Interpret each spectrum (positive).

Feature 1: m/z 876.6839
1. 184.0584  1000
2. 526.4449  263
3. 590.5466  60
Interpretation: Best ion formula, uncertain: C52H95NO7P+. A better scan would help confirm this. Observed at 1424 s.

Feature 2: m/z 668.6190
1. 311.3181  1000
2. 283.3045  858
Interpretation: Best ion formula, uncertain: C41H82NO5+. Observed at 1425 s.

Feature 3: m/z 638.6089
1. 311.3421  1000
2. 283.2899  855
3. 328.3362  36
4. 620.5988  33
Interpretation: Best ion formula, uncertain: C40H80NO4+. A better scan would help confirm this. Much of the strong signal is not assigned to this ion. Observed at 1428 s.

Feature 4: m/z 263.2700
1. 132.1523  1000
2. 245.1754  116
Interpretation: Best ion formula, uncertain: C14H35N2O2+. A better scan would help confirm this. Much of the strong signal is not assigned to this ion. Observed at 1432 s.

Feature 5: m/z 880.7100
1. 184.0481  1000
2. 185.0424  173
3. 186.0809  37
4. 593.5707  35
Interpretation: Best ion formula, uncertain: C52H99NO7P+. A better scan would help confirm this. Observed at 1434 s.

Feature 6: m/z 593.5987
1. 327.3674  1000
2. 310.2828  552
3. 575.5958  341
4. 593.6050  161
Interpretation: Composition C38H77N2O2+; not identified further. A better scan would help confirm this. Much of the strong signal is not assigned to this ion. Observed at 1436 s.

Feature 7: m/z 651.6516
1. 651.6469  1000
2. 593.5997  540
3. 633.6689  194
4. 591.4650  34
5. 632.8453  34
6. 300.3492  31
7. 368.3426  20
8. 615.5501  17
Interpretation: Reads as inorganic or metal-containing ion. A better scan would help confirm this. Observed at 1438 s.

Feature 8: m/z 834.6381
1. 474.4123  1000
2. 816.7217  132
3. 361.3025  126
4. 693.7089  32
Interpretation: Composition C49H89NO7P+; not identified further. A better scan would help confirm this. Observed at 1439 s.

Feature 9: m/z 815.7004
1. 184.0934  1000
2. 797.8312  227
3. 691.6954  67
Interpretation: Best ion formula, uncertain: C47H96N2O6P+. Observed at 1440 s.

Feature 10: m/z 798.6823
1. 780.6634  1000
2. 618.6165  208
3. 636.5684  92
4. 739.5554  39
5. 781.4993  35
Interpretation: Composition C47H92NO8+; not identified further. A better scan would help confirm this. Observed at 1441 s.

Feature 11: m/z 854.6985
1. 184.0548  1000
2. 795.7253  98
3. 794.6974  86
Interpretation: Best ion formula, uncertain: C50H97NO7P+. A better scan would help confirm this. Much of the strong signal is not assigned to this ion. Observed at 1442 s.

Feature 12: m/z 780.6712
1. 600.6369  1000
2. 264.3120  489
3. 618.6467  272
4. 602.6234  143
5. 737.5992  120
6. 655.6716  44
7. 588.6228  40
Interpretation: Composition C47H90NO7+; not identified further. A better scan would help confirm this. Observed at 1443 s.

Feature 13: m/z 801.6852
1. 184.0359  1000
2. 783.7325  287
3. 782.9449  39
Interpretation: Best ion formula, uncertain: C46H94N2O6P+. A better scan would help confirm this. Observed at 1443 s.

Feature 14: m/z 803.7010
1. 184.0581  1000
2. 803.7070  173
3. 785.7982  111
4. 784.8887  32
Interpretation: Best ion formula, uncertain: C46H96N2O6P+. A better scan would help confirm this. Much of the strong signal is not assigned to this ion. Observed at 1445 s.

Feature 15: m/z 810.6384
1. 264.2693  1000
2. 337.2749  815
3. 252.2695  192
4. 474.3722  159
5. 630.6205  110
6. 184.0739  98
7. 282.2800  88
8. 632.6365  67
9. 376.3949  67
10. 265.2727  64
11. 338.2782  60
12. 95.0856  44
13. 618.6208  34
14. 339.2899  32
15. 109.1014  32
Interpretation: Best ion formula, uncertain: C47H89NO7P+. A better scan would help confirm this. Observed at 1449 s.
Peak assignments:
- 632.6365 C42H82NO2+
- 630.6205 C42H80NO2+
- 474.3722 C26H53NO4P+
- 376.3949 C26H50N+
- 337.2749 C21H37O3+
- 282.2800 C18H36NO+
- 264.2693 C18H34N+
- 252.2695 C17H34N+
- 184.0739 C5H15NO4P+
- 95.0856 C7H11+

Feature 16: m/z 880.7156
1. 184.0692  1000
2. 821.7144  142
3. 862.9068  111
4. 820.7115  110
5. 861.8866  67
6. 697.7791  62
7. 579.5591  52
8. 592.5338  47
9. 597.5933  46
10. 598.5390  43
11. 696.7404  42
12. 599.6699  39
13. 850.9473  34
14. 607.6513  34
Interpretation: Best ion formula, uncertain: C52H99NO7P+. A better scan would help confirm this. Observed at 1458 s.

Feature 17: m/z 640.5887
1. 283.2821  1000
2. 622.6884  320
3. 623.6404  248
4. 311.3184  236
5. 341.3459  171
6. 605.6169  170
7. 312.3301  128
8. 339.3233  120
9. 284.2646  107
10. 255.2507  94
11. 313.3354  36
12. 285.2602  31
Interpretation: Best ion formula, uncertain: C39H78NO5+. Much of the strong signal is not assigned to this ion. Observed at 1459 s.

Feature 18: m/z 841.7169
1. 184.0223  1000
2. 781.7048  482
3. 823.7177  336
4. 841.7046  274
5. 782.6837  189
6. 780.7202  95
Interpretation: Best ion formula, uncertain: C49H98N2O6P+. A better scan would help confirm this. Observed at 1461 s.

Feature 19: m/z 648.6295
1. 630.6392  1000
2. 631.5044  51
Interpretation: Composition C42H82NO3+; not identified further. A better scan would help confirm this. Much of the strong signal is not assigned to this ion. Observed at 1467 s.

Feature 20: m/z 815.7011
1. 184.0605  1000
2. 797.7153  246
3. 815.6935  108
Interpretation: Best ion formula, uncertain: C47H96N2O6P+. Observed at 1469 s.

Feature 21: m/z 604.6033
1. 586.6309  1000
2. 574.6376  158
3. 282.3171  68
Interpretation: Best ion formula, uncertain: C40H78NO2+. A better scan would help confirm this. Much of the strong signal is not assigned to this ion. Observed at 1469 s.

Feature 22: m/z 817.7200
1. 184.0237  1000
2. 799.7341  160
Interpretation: Best ion formula, uncertain: C47H98N2O6P+. A better scan would help confirm this. Observed at 1471 s.

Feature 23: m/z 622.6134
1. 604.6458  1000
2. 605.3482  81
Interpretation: Composition C40H80NO3+; not identified further. A better scan would help confirm this. Much of the strong signal is not assigned to this ion. Observed at 1472 s.

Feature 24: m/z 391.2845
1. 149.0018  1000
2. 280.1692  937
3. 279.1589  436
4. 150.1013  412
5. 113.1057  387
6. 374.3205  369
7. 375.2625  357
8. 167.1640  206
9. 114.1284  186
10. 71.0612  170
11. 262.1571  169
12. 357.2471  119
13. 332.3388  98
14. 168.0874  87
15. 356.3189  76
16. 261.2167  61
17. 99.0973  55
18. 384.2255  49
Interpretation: Best ion formula, uncertain: C24H39O4+. Much of the strong signal is not assigned to this ion. Observed at 1476 s.

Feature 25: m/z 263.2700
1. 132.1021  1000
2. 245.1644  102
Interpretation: Best ion formula, uncertain: C14H35N2O2+. A better scan would help confirm this. Observed at 1477 s.
Peak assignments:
- 132.1021 C6H14NO2+

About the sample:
Species: Homo sapiens
Instrument: LTQ Velos ETD
Study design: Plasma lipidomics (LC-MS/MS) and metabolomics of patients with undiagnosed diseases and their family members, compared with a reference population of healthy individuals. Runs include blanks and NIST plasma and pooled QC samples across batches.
Material: blood plasma
Method: LC-MS/MS lipidomics, positive mode
Data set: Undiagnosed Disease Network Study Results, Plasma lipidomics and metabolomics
